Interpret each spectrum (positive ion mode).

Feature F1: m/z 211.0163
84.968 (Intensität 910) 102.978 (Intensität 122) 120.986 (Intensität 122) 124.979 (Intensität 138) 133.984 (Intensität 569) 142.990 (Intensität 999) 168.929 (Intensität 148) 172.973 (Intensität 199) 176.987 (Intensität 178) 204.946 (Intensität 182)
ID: Reads as inorganic or metal-containing ion. Estimated probability 0.80. RT = 39 s

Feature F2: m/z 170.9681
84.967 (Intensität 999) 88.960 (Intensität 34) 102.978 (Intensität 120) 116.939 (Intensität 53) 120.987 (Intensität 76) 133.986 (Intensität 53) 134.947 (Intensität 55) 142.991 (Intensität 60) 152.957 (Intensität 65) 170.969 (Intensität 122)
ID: Reads as inorganic or metal-containing ion. Estimated probability 0.80. RT = 44 s

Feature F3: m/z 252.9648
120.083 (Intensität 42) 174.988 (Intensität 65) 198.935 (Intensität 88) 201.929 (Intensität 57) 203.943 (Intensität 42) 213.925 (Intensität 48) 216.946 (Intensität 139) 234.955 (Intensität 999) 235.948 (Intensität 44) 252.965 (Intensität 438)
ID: Reads as inorganic or metal-containing ion. Estimated probability 0.80. RT = 41 s

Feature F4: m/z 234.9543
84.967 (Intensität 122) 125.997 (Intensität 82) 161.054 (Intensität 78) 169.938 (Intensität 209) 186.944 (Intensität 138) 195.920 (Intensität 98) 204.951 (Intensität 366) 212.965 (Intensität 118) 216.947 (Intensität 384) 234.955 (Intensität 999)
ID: Reads as inorganic or metal-containing ion. This scan alone may not settle the call. Estimated probability 0.77. RT = 37 s

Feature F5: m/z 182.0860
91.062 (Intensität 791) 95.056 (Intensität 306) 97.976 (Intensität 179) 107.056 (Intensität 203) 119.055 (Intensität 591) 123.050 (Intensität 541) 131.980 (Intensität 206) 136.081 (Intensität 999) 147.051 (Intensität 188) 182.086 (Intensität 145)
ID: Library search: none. No confident formula. Neutral losses: H2O + NH3 to 147.051, CH2O2 to 136.081. RT = 19 s

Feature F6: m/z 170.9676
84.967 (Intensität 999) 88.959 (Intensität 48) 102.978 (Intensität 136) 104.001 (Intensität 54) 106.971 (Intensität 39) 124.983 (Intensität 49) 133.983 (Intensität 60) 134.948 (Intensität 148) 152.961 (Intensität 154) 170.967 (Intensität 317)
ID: Reads as inorganic or metal-containing ion. Estimated probability 0.80. RT = 38 s

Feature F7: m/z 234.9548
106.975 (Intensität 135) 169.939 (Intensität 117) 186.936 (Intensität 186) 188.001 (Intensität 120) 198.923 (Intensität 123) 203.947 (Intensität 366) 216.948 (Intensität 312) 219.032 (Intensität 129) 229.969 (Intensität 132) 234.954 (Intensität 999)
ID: Reads as inorganic or metal-containing ion. This scan alone may not settle the call. Estimated probability 0.78. RT = 43 s

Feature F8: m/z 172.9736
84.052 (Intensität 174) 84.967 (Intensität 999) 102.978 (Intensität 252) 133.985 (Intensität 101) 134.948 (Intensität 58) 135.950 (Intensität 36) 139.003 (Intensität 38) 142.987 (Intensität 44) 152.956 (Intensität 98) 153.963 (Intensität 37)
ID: Reads as inorganic or metal-containing ion. Estimated probability 0.80. RT = 29 s

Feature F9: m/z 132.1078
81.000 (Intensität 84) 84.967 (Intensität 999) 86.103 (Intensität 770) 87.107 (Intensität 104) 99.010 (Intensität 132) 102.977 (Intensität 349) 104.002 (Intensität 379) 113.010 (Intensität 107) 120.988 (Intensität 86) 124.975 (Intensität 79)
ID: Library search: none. No confident formula. Neutral losses: CH2O2 to 86.103. RT = 35 s

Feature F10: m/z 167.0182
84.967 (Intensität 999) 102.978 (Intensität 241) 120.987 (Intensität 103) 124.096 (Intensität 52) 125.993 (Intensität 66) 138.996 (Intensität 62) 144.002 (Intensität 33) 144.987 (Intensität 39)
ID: Reads as inorganic or metal-containing ion. Estimated probability 0.80. RT = 40 s

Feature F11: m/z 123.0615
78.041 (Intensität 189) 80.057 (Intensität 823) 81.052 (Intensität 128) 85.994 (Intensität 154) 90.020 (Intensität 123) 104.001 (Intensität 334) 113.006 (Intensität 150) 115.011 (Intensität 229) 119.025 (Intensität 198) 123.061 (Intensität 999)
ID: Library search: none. No confident formula. Neutral losses: C2H2O to 81.052, CH3NO to 78.041. RT = 43 s

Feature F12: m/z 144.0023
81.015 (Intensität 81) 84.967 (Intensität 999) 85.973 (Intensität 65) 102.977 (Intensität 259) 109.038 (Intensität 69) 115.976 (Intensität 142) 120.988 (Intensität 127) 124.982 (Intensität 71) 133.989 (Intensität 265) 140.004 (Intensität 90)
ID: Reads as inorganic or metal-containing ion. Estimated probability 0.80. RT = 29 s

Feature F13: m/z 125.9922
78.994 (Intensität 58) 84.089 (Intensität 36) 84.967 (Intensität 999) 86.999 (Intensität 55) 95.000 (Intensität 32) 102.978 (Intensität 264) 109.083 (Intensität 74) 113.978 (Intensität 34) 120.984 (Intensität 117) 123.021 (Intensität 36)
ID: Reads as inorganic or metal-containing ion. Estimated probability 0.80. RT = 14 s

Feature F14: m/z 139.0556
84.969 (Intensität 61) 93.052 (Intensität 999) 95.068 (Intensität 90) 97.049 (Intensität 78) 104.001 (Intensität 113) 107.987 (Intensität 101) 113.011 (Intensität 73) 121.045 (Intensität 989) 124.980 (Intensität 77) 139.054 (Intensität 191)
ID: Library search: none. No confident formula. Neutral losses: H2O to 121.045, CH2O2 to 93.052. RT = 32 s

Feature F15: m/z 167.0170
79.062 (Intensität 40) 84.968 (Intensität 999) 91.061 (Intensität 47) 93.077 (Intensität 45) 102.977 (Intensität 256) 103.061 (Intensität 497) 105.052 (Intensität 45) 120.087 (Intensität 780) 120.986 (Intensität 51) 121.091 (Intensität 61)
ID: Reads as inorganic or metal-containing ion. This scan alone may not settle the call. Estimated probability 0.78. RT = 45 s

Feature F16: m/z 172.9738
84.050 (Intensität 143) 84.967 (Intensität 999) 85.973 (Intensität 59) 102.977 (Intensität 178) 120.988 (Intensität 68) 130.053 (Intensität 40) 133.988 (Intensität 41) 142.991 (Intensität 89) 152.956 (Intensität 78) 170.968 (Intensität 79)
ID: Reads as inorganic or metal-containing ion. Estimated probability 0.80. RT = 30 s

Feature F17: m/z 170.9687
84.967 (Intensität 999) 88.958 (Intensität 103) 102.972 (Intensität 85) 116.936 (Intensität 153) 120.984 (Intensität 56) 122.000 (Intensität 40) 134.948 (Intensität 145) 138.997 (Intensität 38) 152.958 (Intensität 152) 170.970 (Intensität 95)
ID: Reads as inorganic or metal-containing ion. Estimated probability 0.80. RT = 33 s

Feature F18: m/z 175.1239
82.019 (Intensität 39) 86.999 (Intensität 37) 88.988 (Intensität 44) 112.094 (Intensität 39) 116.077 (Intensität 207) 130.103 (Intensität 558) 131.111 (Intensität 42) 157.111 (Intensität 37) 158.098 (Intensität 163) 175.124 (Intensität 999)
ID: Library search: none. No confident formula. Neutral losses: NH3 to 158.098, CH3NO to 130.103. RT = 14 s

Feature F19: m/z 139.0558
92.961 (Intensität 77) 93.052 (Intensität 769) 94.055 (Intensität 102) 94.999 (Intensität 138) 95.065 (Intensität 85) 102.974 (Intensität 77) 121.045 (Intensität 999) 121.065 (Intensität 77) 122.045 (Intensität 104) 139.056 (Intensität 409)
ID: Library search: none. No confident formula. Neutral losses: H2O to 121.045, CH2O2 to 93.052. RT = 34 s

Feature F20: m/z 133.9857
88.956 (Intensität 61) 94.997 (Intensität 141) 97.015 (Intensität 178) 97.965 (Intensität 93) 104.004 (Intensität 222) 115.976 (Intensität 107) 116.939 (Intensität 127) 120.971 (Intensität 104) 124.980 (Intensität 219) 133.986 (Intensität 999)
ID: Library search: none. No confident formula. Neutral losses: H2O to 115.976, 2 H2O to 97.965. RT = 43 s

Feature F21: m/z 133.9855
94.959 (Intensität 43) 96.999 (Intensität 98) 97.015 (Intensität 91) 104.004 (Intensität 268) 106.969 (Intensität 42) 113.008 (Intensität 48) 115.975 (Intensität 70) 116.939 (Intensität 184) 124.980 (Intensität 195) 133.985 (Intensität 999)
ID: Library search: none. No confident formula. Neutral losses: H2O to 115.975. RT = 40 s

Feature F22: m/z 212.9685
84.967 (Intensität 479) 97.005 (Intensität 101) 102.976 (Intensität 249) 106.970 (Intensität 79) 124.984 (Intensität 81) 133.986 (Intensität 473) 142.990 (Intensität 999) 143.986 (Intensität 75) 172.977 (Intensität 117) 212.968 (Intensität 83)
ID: Reads as inorganic or metal-containing ion. Estimated probability 0.80. RT = 42 s

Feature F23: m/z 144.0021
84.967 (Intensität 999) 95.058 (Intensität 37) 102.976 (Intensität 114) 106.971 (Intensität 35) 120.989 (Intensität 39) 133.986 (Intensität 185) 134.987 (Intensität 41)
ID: Reads as inorganic or metal-containing ion. Estimated probability 0.80. RT = 30 s

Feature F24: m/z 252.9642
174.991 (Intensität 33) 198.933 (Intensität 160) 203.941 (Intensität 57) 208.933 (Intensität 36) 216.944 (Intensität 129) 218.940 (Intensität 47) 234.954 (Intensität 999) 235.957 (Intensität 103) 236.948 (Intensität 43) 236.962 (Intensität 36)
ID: Reads as inorganic or metal-containing ion. Estimated probability 0.80. RT = 43 s

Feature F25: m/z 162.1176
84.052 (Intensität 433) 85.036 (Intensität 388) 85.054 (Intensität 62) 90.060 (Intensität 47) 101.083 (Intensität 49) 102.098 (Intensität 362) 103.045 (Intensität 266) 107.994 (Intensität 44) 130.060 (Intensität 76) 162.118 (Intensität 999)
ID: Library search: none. No confident formula. Neutral losses: C3H9N to 103.045, C2H4O2 to 102.098. RT = 17 s

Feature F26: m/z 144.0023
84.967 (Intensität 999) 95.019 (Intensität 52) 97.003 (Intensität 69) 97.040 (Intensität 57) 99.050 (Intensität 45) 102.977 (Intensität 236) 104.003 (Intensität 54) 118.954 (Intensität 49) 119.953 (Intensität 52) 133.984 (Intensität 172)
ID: Reads as inorganic or metal-containing ion. Estimated probability 0.80. RT = 31 s

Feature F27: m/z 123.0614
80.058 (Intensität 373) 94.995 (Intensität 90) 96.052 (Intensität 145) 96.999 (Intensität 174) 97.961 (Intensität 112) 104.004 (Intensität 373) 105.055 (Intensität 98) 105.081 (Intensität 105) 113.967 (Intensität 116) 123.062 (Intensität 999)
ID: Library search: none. No confident formula. Neutral losses: HCN to 96.052. RT = 39 s

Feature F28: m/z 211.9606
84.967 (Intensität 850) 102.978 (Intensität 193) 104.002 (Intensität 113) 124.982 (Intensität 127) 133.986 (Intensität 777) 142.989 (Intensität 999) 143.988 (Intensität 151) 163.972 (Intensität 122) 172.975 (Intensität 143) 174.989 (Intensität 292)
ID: Reads as inorganic or metal-containing ion. Estimated probability 0.80. RT = 44 s

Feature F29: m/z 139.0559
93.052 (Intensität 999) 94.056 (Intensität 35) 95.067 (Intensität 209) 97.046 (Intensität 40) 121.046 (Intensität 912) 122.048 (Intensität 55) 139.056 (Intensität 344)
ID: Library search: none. No confident formula. Neutral losses: H2O to 121.046, CO2 to 95.067, CH2O2 to 93.052. RT = 19 s

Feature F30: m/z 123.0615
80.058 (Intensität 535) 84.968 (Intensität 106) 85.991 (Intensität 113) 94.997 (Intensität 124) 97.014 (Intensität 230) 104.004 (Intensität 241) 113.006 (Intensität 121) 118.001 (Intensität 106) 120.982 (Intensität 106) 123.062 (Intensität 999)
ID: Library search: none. No confident formula. RT = 40 s

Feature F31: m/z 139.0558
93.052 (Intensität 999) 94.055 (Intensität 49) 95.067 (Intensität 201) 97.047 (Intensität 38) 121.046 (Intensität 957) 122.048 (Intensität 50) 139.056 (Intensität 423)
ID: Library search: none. No confident formula. Neutral losses: H2O to 121.046, CO2 to 95.067, CH2O2 to 93.052. RT = 17 s

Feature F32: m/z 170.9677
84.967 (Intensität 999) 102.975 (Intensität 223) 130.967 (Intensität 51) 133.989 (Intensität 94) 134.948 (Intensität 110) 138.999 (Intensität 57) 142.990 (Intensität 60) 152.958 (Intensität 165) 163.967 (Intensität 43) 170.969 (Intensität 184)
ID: Reads as inorganic or metal-containing ion. Estimated probability 0.80. RT = 41 s

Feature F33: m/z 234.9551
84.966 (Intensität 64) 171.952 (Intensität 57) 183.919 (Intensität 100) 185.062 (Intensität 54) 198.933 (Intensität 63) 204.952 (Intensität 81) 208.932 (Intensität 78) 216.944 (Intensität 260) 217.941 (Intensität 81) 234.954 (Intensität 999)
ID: Reads as inorganic or metal-containing ion. This scan alone may not settle the call. Estimated probability 0.78. RT = 45 s

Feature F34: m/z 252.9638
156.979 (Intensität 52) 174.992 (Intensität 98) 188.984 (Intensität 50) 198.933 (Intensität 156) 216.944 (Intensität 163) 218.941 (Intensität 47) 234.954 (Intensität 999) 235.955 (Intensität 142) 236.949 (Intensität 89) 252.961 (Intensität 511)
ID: Reads as inorganic or metal-containing ion. Estimated probability 0.80. RT = 36 s

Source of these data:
Mass spectrometer: impact
Preparation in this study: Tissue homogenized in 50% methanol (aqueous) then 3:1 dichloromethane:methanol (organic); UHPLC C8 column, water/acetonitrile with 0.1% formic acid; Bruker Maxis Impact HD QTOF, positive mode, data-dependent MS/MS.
This injection: method: organic extract, LC-MS positive; run type: pooled QC
Title: Leishmania major ear infection Apr 2017
